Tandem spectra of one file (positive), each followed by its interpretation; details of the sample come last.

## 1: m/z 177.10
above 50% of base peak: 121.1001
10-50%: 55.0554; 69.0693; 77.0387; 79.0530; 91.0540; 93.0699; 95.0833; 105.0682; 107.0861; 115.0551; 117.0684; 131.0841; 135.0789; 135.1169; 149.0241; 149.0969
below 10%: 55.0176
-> Small ions: 93.0699 C7H9+, 91.0540 C7H7+, 55.0176 C3H3O+. Eluted at 429 s.

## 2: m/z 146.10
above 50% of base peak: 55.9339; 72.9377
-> Reads as inorganic or metal-containing ion. A better scan would help confirm this. Estimated probability 0.78. Eluted at 441 s.

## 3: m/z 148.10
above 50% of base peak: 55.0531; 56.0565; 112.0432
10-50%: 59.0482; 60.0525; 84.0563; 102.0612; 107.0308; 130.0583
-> Reads as inorganic or metal-containing ion. A better scan would help confirm this. Estimated probability 0.76. Eluted at 451 s.

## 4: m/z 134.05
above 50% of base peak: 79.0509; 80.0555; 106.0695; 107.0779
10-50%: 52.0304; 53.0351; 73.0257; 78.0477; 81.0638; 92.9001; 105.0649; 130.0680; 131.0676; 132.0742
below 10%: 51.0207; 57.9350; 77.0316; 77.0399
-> Reads as inorganic or metal-containing ion. A better scan would help confirm this. Estimated probability 0.78. Eluted at 433 s.

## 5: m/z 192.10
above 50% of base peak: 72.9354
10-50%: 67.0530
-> Reads as inorganic or metal-containing ion. A better scan would help confirm this. Estimated probability 0.78. Eluted at 444 s.

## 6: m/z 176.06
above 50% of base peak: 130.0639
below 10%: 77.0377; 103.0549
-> Reads as inorganic or metal-containing ion. A better scan would help confirm this. Estimated probability 0.78. Eluted at 435 s.

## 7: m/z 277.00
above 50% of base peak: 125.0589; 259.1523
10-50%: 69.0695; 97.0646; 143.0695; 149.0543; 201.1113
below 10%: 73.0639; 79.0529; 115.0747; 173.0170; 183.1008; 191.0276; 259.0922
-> Reads as inorganic or metal-containing ion. A better scan would help confirm this. Estimated probability 0.78. Eluted at 452 s.

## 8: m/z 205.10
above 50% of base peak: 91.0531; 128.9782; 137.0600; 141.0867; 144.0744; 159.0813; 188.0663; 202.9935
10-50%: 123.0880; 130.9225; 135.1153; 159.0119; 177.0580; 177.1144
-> Reads as inorganic or metal-containing ion. A better scan would help confirm this. Estimated probability 0.78. Eluted at 447 s.

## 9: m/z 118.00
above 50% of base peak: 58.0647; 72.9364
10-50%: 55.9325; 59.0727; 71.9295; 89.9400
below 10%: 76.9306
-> Reads as inorganic or metal-containing ion. Estimated probability 0.80. Eluted at 431 s.

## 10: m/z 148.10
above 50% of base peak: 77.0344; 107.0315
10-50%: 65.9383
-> Reads as inorganic or metal-containing ion. A better scan would help confirm this. Estimated probability 0.75. Eluted at 449 s.

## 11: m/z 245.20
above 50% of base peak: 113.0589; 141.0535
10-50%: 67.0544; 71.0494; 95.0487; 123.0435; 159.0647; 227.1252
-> Reads as inorganic or metal-containing ion. A better scan would help confirm this. Estimated probability 0.78. Eluted at 443 s.

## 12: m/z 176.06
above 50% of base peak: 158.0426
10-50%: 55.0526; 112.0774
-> Reads as inorganic or metal-containing ion. A better scan would help confirm this. Estimated probability 0.78. Eluted at 443 s.

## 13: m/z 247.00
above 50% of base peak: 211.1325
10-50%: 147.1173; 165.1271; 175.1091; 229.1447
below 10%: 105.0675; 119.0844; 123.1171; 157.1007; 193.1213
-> Reads as inorganic or metal-containing ion. A better scan would help confirm this. Estimated probability 0.78. Eluted at 450 s.

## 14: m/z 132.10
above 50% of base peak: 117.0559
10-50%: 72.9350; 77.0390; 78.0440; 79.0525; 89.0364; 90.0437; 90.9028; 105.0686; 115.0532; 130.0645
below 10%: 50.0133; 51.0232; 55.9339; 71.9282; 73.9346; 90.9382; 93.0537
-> Unknown. Eluted at 431 s.

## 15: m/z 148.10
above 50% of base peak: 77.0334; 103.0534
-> Reads as inorganic or metal-containing ion. A better scan would help confirm this. Estimated probability 0.78. Eluted at 439 s.

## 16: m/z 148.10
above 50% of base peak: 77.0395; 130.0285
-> Reads as inorganic or metal-containing ion. A better scan would help confirm this. Estimated probability 0.78. Eluted at 441 s.

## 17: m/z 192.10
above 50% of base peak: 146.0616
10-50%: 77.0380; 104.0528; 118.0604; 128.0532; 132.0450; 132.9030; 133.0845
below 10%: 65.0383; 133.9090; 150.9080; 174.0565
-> Reads as inorganic or metal-containing ion. A better scan would help confirm this. Estimated probability 0.78. Eluted at 433 s.

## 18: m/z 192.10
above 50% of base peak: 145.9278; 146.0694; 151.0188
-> Reads as inorganic or metal-containing ion. A better scan would help confirm this. Estimated probability 0.78. Eluted at 452 s.

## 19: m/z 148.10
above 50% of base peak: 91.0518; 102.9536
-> Reads as inorganic or metal-containing ion. A better scan would help confirm this. Estimated probability 0.76. Eluted at 444 s.

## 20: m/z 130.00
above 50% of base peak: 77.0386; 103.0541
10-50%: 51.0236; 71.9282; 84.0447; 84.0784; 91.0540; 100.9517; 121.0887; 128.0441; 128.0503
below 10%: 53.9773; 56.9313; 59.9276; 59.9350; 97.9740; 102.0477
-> Reads as inorganic or metal-containing ion. A better scan would help confirm this. Estimated probability 0.78. Eluted at 434 s.

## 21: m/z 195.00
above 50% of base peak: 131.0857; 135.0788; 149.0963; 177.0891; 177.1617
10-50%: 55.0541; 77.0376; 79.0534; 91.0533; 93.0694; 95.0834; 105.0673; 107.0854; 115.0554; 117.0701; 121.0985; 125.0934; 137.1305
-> No annotation. Eluted at 427 s.

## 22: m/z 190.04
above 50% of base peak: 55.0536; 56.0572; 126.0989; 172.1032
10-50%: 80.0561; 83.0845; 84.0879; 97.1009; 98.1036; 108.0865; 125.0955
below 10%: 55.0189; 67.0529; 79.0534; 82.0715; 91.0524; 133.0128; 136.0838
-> Reads as inorganic or metal-containing ion. A better scan would help confirm this. Estimated probability 0.78. Eluted at 438 s.

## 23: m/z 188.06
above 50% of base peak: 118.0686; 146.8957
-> Reads as inorganic or metal-containing ion. A better scan would help confirm this. Estimated probability 0.78. Eluted at 441 s.

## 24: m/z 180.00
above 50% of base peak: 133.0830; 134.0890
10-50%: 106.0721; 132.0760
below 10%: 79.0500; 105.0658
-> Reads as inorganic or metal-containing ion. A better scan would help confirm this. Estimated probability 0.78. Eluted at 432 s.

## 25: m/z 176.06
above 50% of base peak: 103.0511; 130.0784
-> Reads as inorganic or metal-containing ion. A better scan would help confirm this. Estimated probability 0.78. Eluted at 451 s.

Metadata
Sample origin: Mus musculus
Mass spectrometer: ABI Sciex 5600 TripleTOF
Genotype: wild type
Material: serum
Treatment: none (chow diet)
Sample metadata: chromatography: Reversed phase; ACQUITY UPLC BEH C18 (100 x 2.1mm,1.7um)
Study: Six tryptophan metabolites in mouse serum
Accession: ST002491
